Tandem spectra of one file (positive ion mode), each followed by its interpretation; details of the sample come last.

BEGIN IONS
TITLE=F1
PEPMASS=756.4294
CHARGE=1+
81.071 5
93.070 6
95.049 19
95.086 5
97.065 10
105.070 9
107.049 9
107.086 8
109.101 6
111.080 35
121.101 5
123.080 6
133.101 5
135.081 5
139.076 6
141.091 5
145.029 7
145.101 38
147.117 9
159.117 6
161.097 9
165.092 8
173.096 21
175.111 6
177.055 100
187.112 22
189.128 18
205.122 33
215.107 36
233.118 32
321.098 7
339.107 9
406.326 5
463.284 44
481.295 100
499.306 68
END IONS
Fragments with one fitting formula: 147.117 C11H15+, 145.101 C11H13+, 105.070 C8H9+. Ranked ion formulas (unconfirmed): C35H67NO14P+ 0.34. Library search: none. Eluted at 210 s.

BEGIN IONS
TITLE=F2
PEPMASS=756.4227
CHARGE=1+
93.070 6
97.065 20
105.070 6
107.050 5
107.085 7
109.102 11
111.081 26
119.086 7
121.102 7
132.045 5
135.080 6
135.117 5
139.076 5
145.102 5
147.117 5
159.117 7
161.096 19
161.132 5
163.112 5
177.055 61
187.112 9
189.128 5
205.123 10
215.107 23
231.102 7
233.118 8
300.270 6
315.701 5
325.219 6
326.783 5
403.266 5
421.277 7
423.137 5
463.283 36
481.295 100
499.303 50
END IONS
Fragments with one fitting formula: 121.102 C9H13+, 111.081 C7H11O+, 109.102 C8H13+. No confident formula. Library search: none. Eluted at 211 s.

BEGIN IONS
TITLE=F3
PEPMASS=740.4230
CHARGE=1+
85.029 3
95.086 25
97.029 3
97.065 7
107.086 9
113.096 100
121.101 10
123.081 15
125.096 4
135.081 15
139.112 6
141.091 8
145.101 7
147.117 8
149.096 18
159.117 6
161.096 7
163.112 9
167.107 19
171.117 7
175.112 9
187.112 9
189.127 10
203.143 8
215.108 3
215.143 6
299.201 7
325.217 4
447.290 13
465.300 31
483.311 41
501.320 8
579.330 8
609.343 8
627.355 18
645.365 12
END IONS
Fragment formulas: 483.311 C30H43O5+, 113.096 C7H13O+, 95.086 C7H11+. Likely Arvenin II, CC(=O)OC(C)(C)CCC(=O)C(C)(O)C1C(O)CC2(C)C3CC=C4C(CC(OC5OC(CO)C(O)C(O)C5O)C(=O)C4(C)C)C3(C)C(=O)CC12C or a close isomer (C38H58O13, [M+NH4]+). Class: Steroids and steroid derivatives. Estimated probability 0.86. Eluted at 212 s.
Candidates for C38H58O13 [M+NH4]+, with the chance of each: Arvenin II, CC(=O)OC(C)(C)CCC(=O)C(C)(O)C1C(O)CC2(C)C3CC=C4C(CC(OC5OC(CO)C(O)C(O)C5O)C(=O)C4(C)C)C3(C)C(=O)CC12C: 0.13; none of these: 0.87

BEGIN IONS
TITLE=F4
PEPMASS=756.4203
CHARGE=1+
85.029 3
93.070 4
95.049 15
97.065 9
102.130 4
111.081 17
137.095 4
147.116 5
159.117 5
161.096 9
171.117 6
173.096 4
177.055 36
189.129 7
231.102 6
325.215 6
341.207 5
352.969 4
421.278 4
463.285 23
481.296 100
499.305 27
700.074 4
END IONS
Fragments with one fitting formula: 171.117 C13H15+, 111.081 C7H11O+, 97.065 C6H9O+. No confident formula. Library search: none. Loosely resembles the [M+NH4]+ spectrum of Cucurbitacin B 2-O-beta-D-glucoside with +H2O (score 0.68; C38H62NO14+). Eluted at 213 s.

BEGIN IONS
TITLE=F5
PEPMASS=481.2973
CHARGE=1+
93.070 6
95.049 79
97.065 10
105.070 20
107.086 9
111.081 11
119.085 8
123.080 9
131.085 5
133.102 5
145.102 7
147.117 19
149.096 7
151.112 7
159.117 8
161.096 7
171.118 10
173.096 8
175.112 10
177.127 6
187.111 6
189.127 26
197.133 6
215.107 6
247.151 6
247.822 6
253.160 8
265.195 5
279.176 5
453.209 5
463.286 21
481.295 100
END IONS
Neutral losses: H2O to 463.286. Main product ions: 463.286 C30H39O4+, 189.127 C13H17O+, 105.070 C8H9+, 95.049 C6H7O+. Likely Cucurbitacin D, CC(C)(O)C=CC(=O)C(C)(O)C1C(O)CC2(C)C3CC=C4C(CC(O)C(=O)C4(C)C)C3(C)C(=O)CC12C or a close isomer (C30H44O7, [M+H-2H2O]+). Class: Steroids and steroid derivatives. Estimated probability 0.74. Eluted at 215 s.
Candidates, with the chance of each: Cucurbitacin D, CC(C)(O)C=CC(=O)C(C)(O)C1C(O)CC2(C)C3CC=C4C(CC(O)C(=O)C4(C)C)C3(C)C(=O)CC12C as [M+H-2H2O]+: 0.25; C=C(C)C=CC(=O)C(C)(O)C1C(O)CC2(C)C3CC=C4C(CC(O)C(=O)C4(C)C)C3(C)C(=O)CC12C as [M+H-H2O]+: 0.13; none of these: 0.62

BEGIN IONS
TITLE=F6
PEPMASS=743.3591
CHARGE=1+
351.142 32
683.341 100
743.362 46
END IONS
Neutral losses: C2H4O2 to 683.341. Likely Cucurbitacin B 2-O-beta-D-glucoside, CC(=O)OC(C)(C)C=CC(=O)C(C)(O)C1C(O)CC2(C)C3CC=C4C(CC(OC5OC(CO)C(O)C(O)C5O)C(=O)C4(C)C)C3(C)C(=O)CC12C or a close isomer (C38H56O13, [M+Na]+). Class: Steroids and steroid derivatives. Estimated probability 0.87. Eluted at 220 s.
Candidates for C38H56O13 [M+Na]+, with the chance of each: Cucurbitacin B 2-O-beta-D-glucoside, CC(=O)OC(C)(C)C=CC(=O)C(C)(O)C1C(O)CC2(C)C3CC=C4C(CC(OC5OC(CO)C(O)C(O)C5O)C(=O)C4(C)C)C3(C)C(=O)CC12C: 0.49; CC(=O)OC(C)(C)C=CC(=O)C(C)(O)C1C(OC2OC(CO)C(O)C(O)C2O)CC2(C)C3CC=C4C(CC(O)C(=O)C4(C)C)C3(C)C(=O)CC12C: 0.05; CC(=O)OC(C)(C)C=CC(=O)C(C)(O)C1C(O)CC2(C)C3CC=C4C(CC5OC6OC(CO)C(O)C(O)C6OC5(O)C4(C)C)C3(C)C(=O)CC12C: 0.05; none of these: 0.41

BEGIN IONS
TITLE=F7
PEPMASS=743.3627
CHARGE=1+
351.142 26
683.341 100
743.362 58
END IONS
Neutral losses: C2H4O2 to 683.341. Likely Cucurbitacin B 2-O-beta-D-glucoside, CC(=O)OC(C)(C)C=CC(=O)C(C)(O)C1C(O)CC2(C)C3CC=C4C(CC(OC5OC(CO)C(O)C(O)C5O)C(=O)C4(C)C)C3(C)C(=O)CC12C or a close isomer (C38H56O13, [M+Na]+). Class: Steroids and steroid derivatives. Estimated probability 0.87. Eluted at 223 s.
Candidates for C38H56O13 [M+Na]+, with the chance of each: Cucurbitacin B 2-O-beta-D-glucoside, CC(=O)OC(C)(C)C=CC(=O)C(C)(O)C1C(O)CC2(C)C3CC=C4C(CC(OC5OC(CO)C(O)C(O)C5O)C(=O)C4(C)C)C3(C)C(=O)CC12C: 0.49; CC(=O)OC(C)(C)C=CC(=O)C(C)(O)C1C(OC2OC(CO)C(O)C(O)C2O)CC2(C)C3CC=C4C(CC(O)C(=O)C4(C)C)C3(C)C(=O)CC12C: 0.05; CC(=O)OC(C)(C)C=CC(=O)C(C)(O)C1C(O)CC2(C)C3CC=C4C(CC5OC6OC(CO)C(O)C(O)C6OC5(O)C4(C)C)C3(C)C(=O)CC12C: 0.05; none of these: 0.41

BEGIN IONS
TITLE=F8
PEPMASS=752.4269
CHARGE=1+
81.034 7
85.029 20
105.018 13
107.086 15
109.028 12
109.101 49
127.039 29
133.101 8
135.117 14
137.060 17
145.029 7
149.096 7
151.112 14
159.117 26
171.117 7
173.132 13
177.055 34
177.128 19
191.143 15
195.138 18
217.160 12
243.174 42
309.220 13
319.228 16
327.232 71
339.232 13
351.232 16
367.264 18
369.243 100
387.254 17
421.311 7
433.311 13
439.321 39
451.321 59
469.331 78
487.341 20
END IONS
Best ion formula, uncertain: C39H62NO13+. Another ion of the same compound would help confirm this. Estimated probability 0.56. Eluted at 235 s.

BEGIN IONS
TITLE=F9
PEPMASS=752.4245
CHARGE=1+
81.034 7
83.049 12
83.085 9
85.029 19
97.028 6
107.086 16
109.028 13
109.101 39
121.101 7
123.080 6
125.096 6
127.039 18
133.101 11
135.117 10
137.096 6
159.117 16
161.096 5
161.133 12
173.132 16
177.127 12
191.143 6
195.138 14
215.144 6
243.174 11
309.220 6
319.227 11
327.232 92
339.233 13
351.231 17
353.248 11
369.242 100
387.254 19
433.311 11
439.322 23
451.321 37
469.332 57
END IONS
Best ion formula, uncertain: C39H62NO13+. This scan alone may not settle the call. Estimated probability 0.63. Eluted at 237 s.

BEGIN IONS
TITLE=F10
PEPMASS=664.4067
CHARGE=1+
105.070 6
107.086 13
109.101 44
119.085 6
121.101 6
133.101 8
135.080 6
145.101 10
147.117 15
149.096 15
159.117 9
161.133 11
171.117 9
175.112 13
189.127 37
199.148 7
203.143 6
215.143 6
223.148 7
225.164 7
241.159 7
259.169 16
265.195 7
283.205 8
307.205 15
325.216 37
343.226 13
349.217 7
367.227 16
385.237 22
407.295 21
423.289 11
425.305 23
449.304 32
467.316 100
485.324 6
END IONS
Fragment formulas: 467.316 C30H43O4+, 325.216 C22H29O2+, 109.101 C8H13+. C36H58NO10+; most likely C36H54O10 as [M+NH4]+. No structure assigned. Class: Steroids and steroid derivatives. Estimated probability 0.89. Eluted at 245 s.
Candidates for C36H54O10 [M+NH4]+, with the chance of each: CC(C)=CC1CC(C)(O)C2C(CC3(C)C4CC=C5C(CC(OC6OC(CO)C(O)C(O)C6O)C(=O)C5(C)C)C4(C)C(=O)CC23C)O1 (in silico): 0.12; none of these: 0.88

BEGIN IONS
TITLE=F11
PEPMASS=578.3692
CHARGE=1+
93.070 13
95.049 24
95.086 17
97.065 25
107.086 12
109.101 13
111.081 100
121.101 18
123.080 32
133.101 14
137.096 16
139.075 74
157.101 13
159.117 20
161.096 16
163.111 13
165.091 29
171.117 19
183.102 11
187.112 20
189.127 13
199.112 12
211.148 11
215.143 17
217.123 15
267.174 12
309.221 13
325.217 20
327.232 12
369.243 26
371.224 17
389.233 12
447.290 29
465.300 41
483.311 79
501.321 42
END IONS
Assigned ions: 483.311 C30H43O5+, 111.081 C7H11O+. Likely Cucurbitacin q1, CC(=O)OC(C)(C)C=CC(=O)C(C)(O)C1C(O)CC2(C)C3CC=C4C(CC(O)C(O)C4(C)C)C3(C)C(=O)CC12C or a close isomer (C32H48O8, [M+NH4]+). Estimated probability 0.81. Eluted at 252 s.
Candidates for C32H48O8 [M+NH4]+, with the chance of each: Cucurbitacin c, CC(=O)OC(C)(C)C=CC(=O)C(C)(O)C1C(O)CC2(C)C3CC=C4C(CCC(O)C4(C)C)C3(CO)C(=O)CC12C: 0.27; Cucurbitacin q1, CC(=O)OC(C)(C)C=CC(=O)C(C)(O)C1C(O)CC2(C)C3CC=C4C(CC(O)C(O)C4(C)C)C3(C)C(=O)CC12C: 0.25; CC(=O)OC(C)(C)C=CC(=O)C(C)(O)C1C(O)CC2(C)C3CC=C(C(C)C)C(CC(=O)CO)C3(C)C(=O)CC12C: 0.03; none of these: 0.45

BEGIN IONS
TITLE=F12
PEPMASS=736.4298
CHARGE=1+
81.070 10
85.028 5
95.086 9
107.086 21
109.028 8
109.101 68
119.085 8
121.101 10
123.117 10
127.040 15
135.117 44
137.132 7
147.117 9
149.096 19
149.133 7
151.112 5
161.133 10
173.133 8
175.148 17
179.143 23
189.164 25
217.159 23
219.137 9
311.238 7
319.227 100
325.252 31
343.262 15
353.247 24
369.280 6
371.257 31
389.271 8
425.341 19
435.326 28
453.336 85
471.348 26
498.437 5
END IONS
Peaks explained: 453.336 C30H45O3+, 371.257 C24H35O3+, 325.252 C23H33O+, 319.227 C20H31O3+, 135.117 C10H15+, 109.101 C8H13+. C39H62NO12+; most likely C39H58O12 as [M+NH4]+. No structure assigned. Estimated probability 0.86. Eluted at 255 s.

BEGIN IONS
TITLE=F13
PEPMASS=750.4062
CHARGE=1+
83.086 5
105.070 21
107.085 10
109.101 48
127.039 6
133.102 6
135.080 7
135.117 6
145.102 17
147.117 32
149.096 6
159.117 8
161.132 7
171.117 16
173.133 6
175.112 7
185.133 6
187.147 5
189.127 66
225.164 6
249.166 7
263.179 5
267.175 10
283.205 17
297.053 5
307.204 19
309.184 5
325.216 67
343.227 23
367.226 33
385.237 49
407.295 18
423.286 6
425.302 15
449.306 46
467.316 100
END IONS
Peaks explained: 467.316 C30H43O4+, 325.216 C22H29O2+, 189.127 C13H17O+. C39H60NO13+; most likely C39H56O13 as [M+NH4]+. No structure assigned. Estimated probability 0.78. Eluted at 263 s.
Candidates for C39H56O13 [M+NH4]+, with the chance of each: CC(C)=CC1CC(C)(O)C2C(CC3(C)C4CC=C5C(CC(OC6OC(COC(=O)CC(=O)O)C(O)C(O)C6O)C(=O)C5(C)C)C4(C)C(=O)CC23C)O1 (in silico): 0.17; none of these: 0.83

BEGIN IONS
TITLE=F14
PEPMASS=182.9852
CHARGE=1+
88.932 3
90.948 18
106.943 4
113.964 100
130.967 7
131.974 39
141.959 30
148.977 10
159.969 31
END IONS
Likely inorganic or metal-containing ion. Estimated probability 0.80. Eluted at 263 s.

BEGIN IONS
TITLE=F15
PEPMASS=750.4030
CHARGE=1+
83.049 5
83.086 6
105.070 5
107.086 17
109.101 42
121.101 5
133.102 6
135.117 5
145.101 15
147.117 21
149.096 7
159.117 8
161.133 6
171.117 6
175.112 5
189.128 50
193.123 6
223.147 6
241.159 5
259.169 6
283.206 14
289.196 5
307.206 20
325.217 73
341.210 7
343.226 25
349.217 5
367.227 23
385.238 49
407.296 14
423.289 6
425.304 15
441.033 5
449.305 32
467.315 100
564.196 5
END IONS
Fragments: 467.315 C30H43O4+, 449.305 C30H41O3+, 385.238 C24H33O4+, 325.217 C22H29O2+, 189.128 C13H17O+, 109.101 C8H13+. C39H60NO13+; most likely C39H56O13 as [M+NH4]+. No structure assigned. Estimated probability 0.80. Eluted at 264 s.
Candidates for C39H56O13 [M+NH4]+, with the chance of each: CC(C)=CC1CC(C)(O)C2C(CC3(C)C4CC=C5C(CC(OC6OC(COC(=O)CC(=O)O)C(O)C(O)C6O)C(=O)C5(C)C)C4(C)C(=O)CC23C)O1 (in silico): 0.22; none of these: 0.78

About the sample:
Sample origin: Cucumis melo
MS platform: Q Exactive
Treatment: uninoculated control
Material: stem 5
Study: bacterized plants
Repository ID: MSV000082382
